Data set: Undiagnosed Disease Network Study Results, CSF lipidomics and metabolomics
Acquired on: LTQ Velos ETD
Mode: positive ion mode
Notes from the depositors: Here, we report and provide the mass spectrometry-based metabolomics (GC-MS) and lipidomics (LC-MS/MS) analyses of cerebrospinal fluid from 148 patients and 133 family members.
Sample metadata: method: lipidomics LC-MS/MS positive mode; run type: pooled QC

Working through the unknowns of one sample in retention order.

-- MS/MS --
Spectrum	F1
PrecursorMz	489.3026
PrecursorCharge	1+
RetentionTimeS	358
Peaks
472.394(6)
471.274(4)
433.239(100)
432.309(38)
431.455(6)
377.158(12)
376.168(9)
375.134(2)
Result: Best ion formula, uncertain: C29H44O4P+. What was isolated is the M+2 isotope of that ion.

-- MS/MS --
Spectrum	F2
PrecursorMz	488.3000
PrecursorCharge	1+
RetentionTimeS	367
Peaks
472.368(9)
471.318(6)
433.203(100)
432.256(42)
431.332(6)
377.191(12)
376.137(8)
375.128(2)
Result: Ion formula C29H44O4P+; adduct and structure open. What was isolated is the M+1 isotope of that ion.

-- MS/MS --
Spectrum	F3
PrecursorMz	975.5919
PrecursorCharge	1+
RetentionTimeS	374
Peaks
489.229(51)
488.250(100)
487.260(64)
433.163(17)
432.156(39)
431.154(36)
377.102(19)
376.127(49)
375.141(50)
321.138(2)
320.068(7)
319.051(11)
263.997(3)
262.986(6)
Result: Best ion formula, uncertain: C58H87O8P2+. What was isolated is the M+2 isotope of that ion.

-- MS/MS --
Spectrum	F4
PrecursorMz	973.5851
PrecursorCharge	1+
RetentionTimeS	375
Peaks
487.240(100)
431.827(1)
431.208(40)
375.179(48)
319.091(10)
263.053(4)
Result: Best ion formula, uncertain: C58H87O8P2+. A better scan would help confirm this.
Possible structures for C29H43O4P [2M+H]+ (probability): 30% CC(C)(C)c1cc2c(c(C(C)(C)C)c1)OP(=O)(O)Oc1c(cc(C(C)(C)C)cc1C(C)(C)C)C2 | 70% other

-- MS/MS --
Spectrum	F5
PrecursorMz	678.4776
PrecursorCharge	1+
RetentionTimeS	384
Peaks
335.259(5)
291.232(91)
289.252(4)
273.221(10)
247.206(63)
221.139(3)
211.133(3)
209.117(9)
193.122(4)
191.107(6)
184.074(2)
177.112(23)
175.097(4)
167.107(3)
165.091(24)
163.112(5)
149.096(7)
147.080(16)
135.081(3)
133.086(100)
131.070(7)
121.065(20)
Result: Tentatively CCCCCCCCCc1ccc(OCCOCCOCCOCCOCCOCCOCCOCCOCCOCCO)cc1 or a related isomer (C35H64O11, [M+NH4]+). Likely class: Phenol ethers. A better scan would help confirm this.
Possible structures for C35H64O11 [M+NH4]+ (probability): 30% CCCCCCCCCc1ccc(OCCOCCOCCOCCOCCOCCOCCOCCOCCOCCO)cc1 | 5% CC(C)CC(C)CC(C)c1ccc(OCCOCCOCCOCCOCCOCCOCCOCCOCCOCCO)cc1 | 5% CCC(C)CCC(CC)c1ccc(OCCOCCOCCOCCOCCOCCOCCOCCOCCOCCO)cc1 | 3% CCCCCCC(C)(C)c1ccc(OCCOCCOCCOCCOCCOCCOCCOCCOCCOCCO)cc1 | 3% CC(C)CCCCCCc1ccc(OCCOCCOCCOCCOCCOCCOCCOCCOCCOCCO)cc1 | 54% other
Assigned peaks: 121.065: C8H9O+ | 131.070: C6H11O3+ | 133.086: C6H13O3+ | 147.080: C10H11O+ | 149.096: C10H13O+ | 163.112: C11H15O+ | 165.091: C10H13O2+ | 175.097: C8H15O4+ | 177.112: C8H17O4+ | 191.107: C12H15O2+ | 193.122: C12H17O2+ | 209.117: C12H17O3+ | 247.206: C17H27O+ | 273.221: C19H29O+ | 291.232: C19H31O2+ | 335.259: C21H35O3+

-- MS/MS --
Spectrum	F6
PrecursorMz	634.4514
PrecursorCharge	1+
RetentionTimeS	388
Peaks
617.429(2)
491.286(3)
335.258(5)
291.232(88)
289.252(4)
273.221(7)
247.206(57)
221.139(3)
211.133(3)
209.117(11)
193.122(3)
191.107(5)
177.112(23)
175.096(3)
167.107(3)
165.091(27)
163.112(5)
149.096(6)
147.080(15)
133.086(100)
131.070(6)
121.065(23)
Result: Tentatively Nonoxynol-9, CCCCCCCCCc1ccc(OCCOCCOCCOCCOCCOCCOCCOCCOCCO)cc1 (C33H60O10, [M+NH4]+). Likely class: Phenol ethers.
Possible structures for C33H60O10 [M+NH4]+ (probability): 52% Nonoxynol-9, CCCCCCCCCc1ccc(OCCOCCOCCOCCOCCOCCOCCOCCOCCO)cc1 | 7% CCC(C)CCC(CC)c1ccc(OCCOCCOCCOCCOCCOCCOCCOCCOCCO)cc1 | 6% CCC(C)CC(C)(CC)c1ccc(OCCOCCOCCOCCOCCOCCOCCOCCOCCO)cc1 | 5% CCCCCCC(C)(C)c1ccc(OCCOCCOCCOCCOCCOCCOCCOCCOCCO)cc1 | 30% other
Assigned peaks: 121.065: C8H9O+ | 131.070: C6H11O3+ | 133.086: C6H13O3+ | 147.080: C10H11O+ | 149.096: C10H13O+ | 163.112: C11H15O+ | 165.091: C10H13O2+ | 177.112: C8H17O4+ | 191.107: C12H15O2+ | 209.117: C12H17O3+ | 247.206: C17H27O+ | 273.221: C19H29O+ | 289.252: C20H33O+ | 291.232: C19H31O2+ | 335.258: C21H35O3+

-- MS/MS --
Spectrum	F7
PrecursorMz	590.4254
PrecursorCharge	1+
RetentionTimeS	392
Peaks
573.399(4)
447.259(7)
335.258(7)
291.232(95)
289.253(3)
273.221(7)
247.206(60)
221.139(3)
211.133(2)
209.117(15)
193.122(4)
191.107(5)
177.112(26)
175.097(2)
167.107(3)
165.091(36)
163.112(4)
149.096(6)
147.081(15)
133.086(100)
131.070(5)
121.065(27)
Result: Tentatively CCCCCCCCCc1ccc(OCCOCCOCCOCCOCCOCCOCCOCCO)cc1 or a related isomer (C31H56O9, [M+NH4]+). A better scan would help confirm this.
Possible structures for C31H56O9 [M+NH4]+ (probability): 24% CCCCCCCCCc1ccc(OCCOCCOCCOCCOCCOCCOCCOCCO)cc1 | 16% CCCCCCC(C)(C)c1ccc(OCCOCCOCCOCCOCCOCCOCCOCCO)cc1 | 60% other
Assigned peaks: 121.065: C8H9O+ | 131.070: C6H11O3+ | 147.081: C10H11O+ | 149.096: C10H13O+ | 163.112: C11H15O+ | 165.091: C10H13O2+ | 191.107: C12H15O2+ | 209.117: C12H17O3+ | 247.206: C17H27O+ | 273.221: C19H29O+ | 291.232: C19H31O2+ | 447.259: C22H39O9+

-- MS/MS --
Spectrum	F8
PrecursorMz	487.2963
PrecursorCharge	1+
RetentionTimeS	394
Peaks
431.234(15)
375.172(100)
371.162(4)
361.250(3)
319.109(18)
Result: Tentatively CC(C)(C)c1cc2c(c(C(C)(C)C)c1)OP(=O)(O)Oc1c(cc(C(C)(C)C)cc1C(C)(C)C)C2 (C29H43O4P, [M+H]+).
Possible structures for C29H43O4P [M+H]+ (probability): 52% CC(C)(C)c1cc2c(c(C(C)(C)C)c1)OP(=O)(O)Oc1c(cc(C(C)(C)C)cc1C(C)(C)C)C2 | 4% CC(C)(C)c1ccc2c(C(C)(C)C)c1Cc1c(C(C)(C)C)ccc(c1C(C)(C)C)OP(=O)(O)O2 | 4% COP1(=O)Oc2c(cc(C(C)(C)C)cc2C(C)(C)C)-c2cc(C(C)(C)C)cc(C(C)(C)C)c2O1 | 4% CC(C)(C)c1cc2c(c(C(C)(C)C)c1)Cc1c(cc(C(C)(C)C)cc1C(C)(C)C)OP(=O)(O)O2 | 36% other
Assigned peaks: 319.109: C17H20O4P+ | 375.172: C21H28O4P+ | 431.234: C25H36O4P+ loss of C4H8

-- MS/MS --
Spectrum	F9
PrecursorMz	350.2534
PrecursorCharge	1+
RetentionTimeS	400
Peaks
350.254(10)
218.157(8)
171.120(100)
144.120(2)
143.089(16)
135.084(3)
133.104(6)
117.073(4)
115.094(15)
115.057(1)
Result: Ranked ion formulas (unconfirmed): C21H36NOS+ 0.48. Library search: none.

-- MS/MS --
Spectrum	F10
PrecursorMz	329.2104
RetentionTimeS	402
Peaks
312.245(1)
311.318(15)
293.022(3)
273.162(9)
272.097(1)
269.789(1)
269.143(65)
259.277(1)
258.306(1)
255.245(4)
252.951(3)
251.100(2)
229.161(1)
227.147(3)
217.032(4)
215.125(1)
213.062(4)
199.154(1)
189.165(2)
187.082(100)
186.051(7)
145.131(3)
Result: Ion formula C21H29O3+; adduct and structure open. A better scan would help confirm this. Much of the strong signal is not assigned to this ion.

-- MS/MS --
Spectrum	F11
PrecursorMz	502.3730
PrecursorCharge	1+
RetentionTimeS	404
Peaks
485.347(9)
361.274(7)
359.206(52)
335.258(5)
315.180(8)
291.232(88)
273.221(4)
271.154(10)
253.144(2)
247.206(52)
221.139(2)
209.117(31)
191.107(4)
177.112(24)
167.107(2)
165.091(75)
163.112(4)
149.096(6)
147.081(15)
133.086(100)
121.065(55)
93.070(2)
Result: Tentatively CCCCCCCCCc1ccc(OCCOCCOCCOCCOCCOCCO)cc1 or a related isomer (C27H48O7, [M+NH4]+). Likely class: Benzene and substituted derivatives.
Possible structures for C27H48O7 [M+NH4]+ (probability): 37% CCCCCCCCCc1ccc(OCCOCCOCCOCCOCCOCCO)cc1 | 29% CCCCCCC(C)(C)c1ccc(OCCOCCOCCOCCOCCOCCO)cc1 | 4% CCC(C)CCC(CC)c1ccc(OCCOCCOCCOCCOCCOCCO)cc1 | 30% other
Assigned peaks: 121.065: C8H9O+ | 147.081: C10H11O+ | 149.096: C10H13O+ | 163.112: C11H15O+ | 165.091: C10H13O2+ | 209.117: C12H17O3+ | 247.206: C17H27O+ | 271.154: C14H23O5+ | 273.221: C19H29O+ | 315.180: C16H27O6+ | 359.206: C18H31O7+ | 485.347: C27H49O7+ loss of NH3

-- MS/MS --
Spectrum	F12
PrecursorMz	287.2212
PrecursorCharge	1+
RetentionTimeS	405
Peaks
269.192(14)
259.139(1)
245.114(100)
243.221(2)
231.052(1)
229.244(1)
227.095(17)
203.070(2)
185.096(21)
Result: Ion formula C16H31O4+; adduct and structure open. A better scan would help confirm this. Much of the strong signal is not assigned to this ion.

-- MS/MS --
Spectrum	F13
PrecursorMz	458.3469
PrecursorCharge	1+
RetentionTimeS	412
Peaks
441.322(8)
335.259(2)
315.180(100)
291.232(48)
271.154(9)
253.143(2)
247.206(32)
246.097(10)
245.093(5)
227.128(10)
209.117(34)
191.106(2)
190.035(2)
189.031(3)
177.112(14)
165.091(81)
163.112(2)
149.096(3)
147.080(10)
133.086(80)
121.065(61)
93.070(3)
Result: Tentatively CCCCCCC(C)(C)c1ccc(OCCOCCOCCOCCOCCO)cc1 or a related isomer (C25H44O6, [M+NH4]+). A better scan would help confirm this.
Possible structures for C25H44O6 [M+NH4]+ (probability): 39% CCCCCCC(C)(C)c1ccc(OCCOCCOCCOCCOCCO)cc1 | 10% CCCCCCCCCc1ccc(OCCOCCOCCOCCOCCO)cc1 | 4% CCCCCC(C)(CC)c1ccc(OCCOCCOCCOCCOCCO)cc1 | 4% CCC(C)CCC(CC)c1ccc(OCCOCCOCCOCCOCCO)cc1 | 43% other
Assigned peaks: 121.065: C8H9O+ | 147.080: C10H11O+ | 165.091: C10H13O2+ | 209.117: C12H17O3+ | 227.128: C12H19O4+ | 246.097: C10H16NO6+ | 247.206: C17H27O+ | 271.154: C14H23O5+ | 315.180: C16H27O6+ | 441.322: C25H45O6+ loss of NH3

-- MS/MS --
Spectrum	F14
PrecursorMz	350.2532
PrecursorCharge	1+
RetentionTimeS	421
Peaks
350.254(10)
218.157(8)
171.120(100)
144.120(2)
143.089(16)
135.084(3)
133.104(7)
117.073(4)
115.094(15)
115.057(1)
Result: Ranked ion formulas (unconfirmed): C21H36NOS+ 0.49. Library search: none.

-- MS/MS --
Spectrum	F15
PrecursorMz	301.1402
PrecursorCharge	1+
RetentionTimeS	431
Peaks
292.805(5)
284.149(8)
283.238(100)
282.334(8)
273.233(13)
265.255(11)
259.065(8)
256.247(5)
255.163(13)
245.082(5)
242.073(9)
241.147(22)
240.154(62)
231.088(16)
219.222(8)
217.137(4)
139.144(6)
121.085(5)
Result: Ion formula C16H22NaO4+; adduct and structure open. This ion alone may not settle the call.
